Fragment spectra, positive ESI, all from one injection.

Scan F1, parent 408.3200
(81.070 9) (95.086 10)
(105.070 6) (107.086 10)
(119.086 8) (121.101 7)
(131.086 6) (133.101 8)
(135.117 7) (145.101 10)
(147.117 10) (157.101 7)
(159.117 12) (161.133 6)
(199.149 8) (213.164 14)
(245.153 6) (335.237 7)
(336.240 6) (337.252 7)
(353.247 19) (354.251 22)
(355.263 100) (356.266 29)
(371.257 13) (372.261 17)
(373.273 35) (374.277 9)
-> By mass alone: 161.133 C12H17+, 159.117 C12H15+, 157.101 C12H13+, 147.117 C11H15+, 145.101 C11H13+, 135.117 C10H15+, 133.101 C10H13+, 131.086 C10H11+, 121.101 C9H13+, 119.086 C9H11+, 107.086 C8H11+, 105.070 C8H9+, 95.086 C7H11+, 81.070 C6H9+. No formula scored well. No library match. Observed at 3.8 min.

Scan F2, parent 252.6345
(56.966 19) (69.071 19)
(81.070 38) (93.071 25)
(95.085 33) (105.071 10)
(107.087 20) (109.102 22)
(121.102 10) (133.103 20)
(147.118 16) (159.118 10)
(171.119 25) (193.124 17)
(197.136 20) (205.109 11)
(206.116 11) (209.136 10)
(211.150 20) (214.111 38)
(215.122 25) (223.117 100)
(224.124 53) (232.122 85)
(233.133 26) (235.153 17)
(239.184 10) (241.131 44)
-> No formula scored well. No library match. Observed at 4.1 min.

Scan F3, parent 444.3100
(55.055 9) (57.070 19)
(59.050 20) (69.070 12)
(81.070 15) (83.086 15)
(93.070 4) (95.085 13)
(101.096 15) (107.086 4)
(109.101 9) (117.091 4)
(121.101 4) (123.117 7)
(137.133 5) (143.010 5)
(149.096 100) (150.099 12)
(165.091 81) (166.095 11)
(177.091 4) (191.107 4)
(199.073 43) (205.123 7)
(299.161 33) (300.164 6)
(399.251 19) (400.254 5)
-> Ion formula probably C25H43NNaO4+. This ion alone may not settle the call. Observed at 5.3 min.
Peaks: 399.251 C23H36NaO4+ (C2H7N lost); 299.161 C17H24NaO3+; 205.123 C13H17O2+; 199.073 C11H12NaO2+; 191.107 C12H15O2+; 165.091 C10H13O2+; 149.096 C10H13O+; 143.010 C7H4NaO2+; 137.133 C10H17+; 123.117 C9H15+; 121.101 C9H13+; 117.091 C6H13O2+; 109.101 C8H13+; 101.096 C6H13O+; 95.085 C7H11+; 83.086 C6H11+; 81.070 C6H9+; 69.070 C5H9+; 59.050 C3H7O+; 57.070 C4H9+; 55.055 C4H7+

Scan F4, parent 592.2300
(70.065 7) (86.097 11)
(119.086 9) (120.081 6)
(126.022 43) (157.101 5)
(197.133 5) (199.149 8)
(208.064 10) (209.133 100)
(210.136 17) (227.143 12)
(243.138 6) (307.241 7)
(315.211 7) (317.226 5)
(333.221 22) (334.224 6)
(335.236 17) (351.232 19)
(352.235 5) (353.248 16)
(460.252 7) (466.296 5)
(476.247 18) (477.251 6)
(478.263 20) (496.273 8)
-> By mass alone: 120.081 C8H10N+, 119.086 C9H11+, 86.097 C5H12N+, 70.065 C4H8N+. No formula scored well. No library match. Observed at 2.9 min.

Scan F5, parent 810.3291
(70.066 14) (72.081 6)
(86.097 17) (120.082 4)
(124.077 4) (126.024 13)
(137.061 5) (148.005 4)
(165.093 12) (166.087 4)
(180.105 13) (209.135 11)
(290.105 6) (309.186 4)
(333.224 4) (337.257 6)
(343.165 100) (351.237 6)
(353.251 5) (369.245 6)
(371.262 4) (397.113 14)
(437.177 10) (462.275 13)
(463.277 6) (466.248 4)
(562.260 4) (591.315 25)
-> By mass alone: 86.097 C5H12N+, 72.081 C4H10N+, 70.066 C4H8N+. Commonly read as 86.097 (leucine or isoleucine immonium), though other structures fit. No formula scored well. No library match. Observed at 3.6 min.

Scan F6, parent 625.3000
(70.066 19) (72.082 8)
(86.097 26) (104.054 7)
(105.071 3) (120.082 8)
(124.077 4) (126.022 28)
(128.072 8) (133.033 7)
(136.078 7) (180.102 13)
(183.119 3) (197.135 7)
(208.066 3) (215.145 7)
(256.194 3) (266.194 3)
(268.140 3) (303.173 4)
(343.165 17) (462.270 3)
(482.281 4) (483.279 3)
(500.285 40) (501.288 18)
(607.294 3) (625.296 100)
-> By mass alone: 124.077 C7H10NO+, 105.071 C8H9+, 86.097 C5H12N+, 72.082 C4H10N+, 70.066 C4H8N+. Commonly read as 86.097 (leucine or isoleucine immonium), 70.066 (proline immonium), though other structures fit. No formula scored well. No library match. Observed at 3.2 min.

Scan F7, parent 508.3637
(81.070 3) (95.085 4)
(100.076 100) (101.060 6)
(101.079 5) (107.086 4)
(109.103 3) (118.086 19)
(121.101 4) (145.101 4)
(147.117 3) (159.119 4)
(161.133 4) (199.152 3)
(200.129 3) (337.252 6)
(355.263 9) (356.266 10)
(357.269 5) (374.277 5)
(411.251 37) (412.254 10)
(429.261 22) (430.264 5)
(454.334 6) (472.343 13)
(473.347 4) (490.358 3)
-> [M+H]+ of C29H49NO6; a weak lead is Val-CA, CC(C)C(NC(=O)CCC(C)C1CCC2C3C(O)CC4CC(O)CCC4(C)C3CC(O)C12C)C(=O)O or something close to it. Likely class: Steroids and steroid derivatives. Observed at 3.7 min.
Peaks: 472.343 C29H46NO4+ (2 H2O lost); 454.334 C29H44NO3+ (3 H2O lost); 118.086 C5H12NO2+; 101.060 C5H9O2+; 100.076 C5H10NO+

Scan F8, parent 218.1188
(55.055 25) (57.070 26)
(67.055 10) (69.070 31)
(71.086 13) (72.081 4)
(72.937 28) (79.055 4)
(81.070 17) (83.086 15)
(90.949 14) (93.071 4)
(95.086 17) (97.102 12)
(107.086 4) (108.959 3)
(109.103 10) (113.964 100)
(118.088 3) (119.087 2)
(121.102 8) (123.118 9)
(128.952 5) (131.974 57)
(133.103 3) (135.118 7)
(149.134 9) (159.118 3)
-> By mass alone: 135.118 C10H15+, 123.118 C9H15+, 121.102 C9H13+, 109.103 C8H13+, 97.102 C7H13+, 95.086 C7H11+, 83.086 C6H11+, 81.070 C6H9+, 71.086 C5H11+, 69.070 C5H9+, 67.055 C5H7+, 57.070 C4H9+, 55.055 C4H7+. No formula scored well. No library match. Observed at 5.5 min.

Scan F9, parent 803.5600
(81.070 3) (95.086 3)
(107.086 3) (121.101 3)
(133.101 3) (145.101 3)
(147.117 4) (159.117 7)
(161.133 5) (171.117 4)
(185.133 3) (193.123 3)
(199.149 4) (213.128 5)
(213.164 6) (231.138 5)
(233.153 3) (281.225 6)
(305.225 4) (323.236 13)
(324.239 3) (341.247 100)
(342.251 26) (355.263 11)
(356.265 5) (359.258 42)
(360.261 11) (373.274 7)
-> By mass alone: 161.133 C12H17+, 159.117 C12H15+. No formula scored well. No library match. Observed at 4.0 min.

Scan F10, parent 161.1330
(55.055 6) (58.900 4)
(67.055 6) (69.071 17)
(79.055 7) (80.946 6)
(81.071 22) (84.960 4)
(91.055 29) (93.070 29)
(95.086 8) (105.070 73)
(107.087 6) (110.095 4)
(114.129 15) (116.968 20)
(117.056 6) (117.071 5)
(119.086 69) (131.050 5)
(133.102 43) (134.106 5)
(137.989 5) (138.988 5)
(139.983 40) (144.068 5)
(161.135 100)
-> Mass differences fit C2H4 to 133.102, C3H6 to 119.086, C4H8 to 105.070, C5H8 to 93.070. By mass alone: 133.102 C10H13+, 119.086 C9H11+, 117.071 C9H9+, 107.087 C8H11+, 105.070 C8H9+, 95.086 C7H11+, 93.070 C7H9+, 91.055 C7H7+, 81.071 C6H9+, 79.055 C6H7+, 69.071 C5H9+, 67.055 C5H7+, 55.055 C4H7+. Commonly read as 91.055 (benzyl or tropylium), though other structures fit. No formula scored well. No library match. Observed at 4.5 min.

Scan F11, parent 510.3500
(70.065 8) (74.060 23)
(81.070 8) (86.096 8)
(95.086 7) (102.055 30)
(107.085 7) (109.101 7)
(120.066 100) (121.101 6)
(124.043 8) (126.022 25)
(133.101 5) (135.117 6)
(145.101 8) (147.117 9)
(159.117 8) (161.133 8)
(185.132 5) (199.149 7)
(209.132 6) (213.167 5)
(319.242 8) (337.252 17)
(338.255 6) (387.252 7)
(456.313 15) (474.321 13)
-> By mass alone: 161.133 C12H17+, 159.117 C12H15+, 147.117 C11H15+, 145.101 C11H13+, 135.117 C10H15+, 133.101 C10H13+, 121.101 C9H13+, 120.066 C4H10NO3+, 109.101 C8H13+, 107.085 C8H11+, 102.055 C4H8NO2+, 95.086 C7H11+, 86.096 C5H12N+, 81.070 C6H9+, 74.060 C3H8NO+, 70.065 C4H8N+. No formula scored well. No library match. Observed at 3.5 min.

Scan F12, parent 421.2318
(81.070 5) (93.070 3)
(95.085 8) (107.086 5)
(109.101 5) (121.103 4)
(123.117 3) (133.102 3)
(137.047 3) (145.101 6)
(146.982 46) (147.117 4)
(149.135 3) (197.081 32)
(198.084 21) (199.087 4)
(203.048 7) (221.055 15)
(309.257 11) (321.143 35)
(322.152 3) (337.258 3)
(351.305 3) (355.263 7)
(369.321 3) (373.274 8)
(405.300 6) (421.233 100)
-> Likely Tri(butoxyethyl)phosphate, CCCCOCCOP(=O)(OCCOCCCC)OCCOCCCC or a close isomer (C18H39O7P, [M+Na]+). Observed at 5.3 min.
Peaks: 421.233 precursor; 321.143 C12H27NaO6P+; 309.257 C16H38O3P+; 221.055 C6H15NaO5P+; 197.081 C10H13O4+; 147.117 C11H15+; 146.982 C2H5NaO4P+; 145.101 C11H13+; 133.102 C10H13+; 123.117 C9H15+; 109.101 C8H13+; 107.086 C8H11+; 95.085 C7H11+; 93.070 C7H9+; 81.070 C6H9+
Ranked candidates for C18H39O7P [M+Na]+: Tri(butoxyethyl)phosphate, CCCCOCCOP(=O)(OCCOCCCC)OCCOCCCC, p=0.49; tris[2-(2-methylpropoxy)ethyl] phosphate, CC(C)COCCOP(=O)(OCCOCC(C)C)OCCOCC(C)C, p=0.06; none of these, p=0.45

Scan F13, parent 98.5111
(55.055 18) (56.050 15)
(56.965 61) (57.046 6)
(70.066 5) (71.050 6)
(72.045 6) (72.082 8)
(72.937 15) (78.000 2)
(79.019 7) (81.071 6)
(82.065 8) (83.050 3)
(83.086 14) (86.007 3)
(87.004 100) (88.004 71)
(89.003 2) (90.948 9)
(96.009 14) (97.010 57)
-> No formula scored well. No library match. Observed at 4.4 min.

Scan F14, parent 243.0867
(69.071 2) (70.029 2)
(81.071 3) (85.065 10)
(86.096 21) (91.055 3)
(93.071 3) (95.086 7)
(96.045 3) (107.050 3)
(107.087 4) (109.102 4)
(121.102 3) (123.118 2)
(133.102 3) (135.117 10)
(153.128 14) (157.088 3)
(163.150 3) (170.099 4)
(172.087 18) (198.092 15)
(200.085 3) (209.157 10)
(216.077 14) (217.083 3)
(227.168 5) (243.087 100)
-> Ion formula probably C12H11N4O2+. This scan alone may not settle the call. Observed at 3.0 min.

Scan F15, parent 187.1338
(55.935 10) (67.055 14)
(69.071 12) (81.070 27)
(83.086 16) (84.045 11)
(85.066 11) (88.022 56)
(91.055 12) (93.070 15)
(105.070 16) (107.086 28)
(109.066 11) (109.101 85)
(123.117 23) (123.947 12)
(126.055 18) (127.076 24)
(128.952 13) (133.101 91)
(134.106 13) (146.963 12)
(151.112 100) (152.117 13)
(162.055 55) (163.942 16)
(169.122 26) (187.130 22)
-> Ion formula probably C10H19O3+. This spectrum alone may not be enough to confirm it. Observed at 3.0 min.
Peaks: 169.122 C10H17O2+ (H2O lost); 151.112 C10H15O+ (2 H2O lost); 133.101 C10H13+ (3 H2O lost); 127.076 C7H11O2+ (C3H8O lost); 123.117 C9H15+ (CH2O2 + H2O lost); 109.101 C8H13+ (C2H6O3 lost); 109.066 C7H9O+ (C3H10O2 lost); 107.086 C8H11+ (C2H8O3 lost); 105.070 C8H9+ (C2H10O3 lost); 93.070 C7H9+ (C3H10O3 lost); 91.055 C7H7+ (C3H12O3 lost); 85.066 C5H9O+; 83.086 C6H11+; 81.070 C6H9+; 69.071 C5H9+; 67.055 C5H7+

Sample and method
Organism: Mus musculus
Acquired on: Q Exactive
Time: age 13 weeks
Material: feces
Method: RPLC positive mode Q Exactive
Treatment: air (control)
Genotype: Ldlr knockout
Health: healthy
Medium: high-fat diet
Dataset: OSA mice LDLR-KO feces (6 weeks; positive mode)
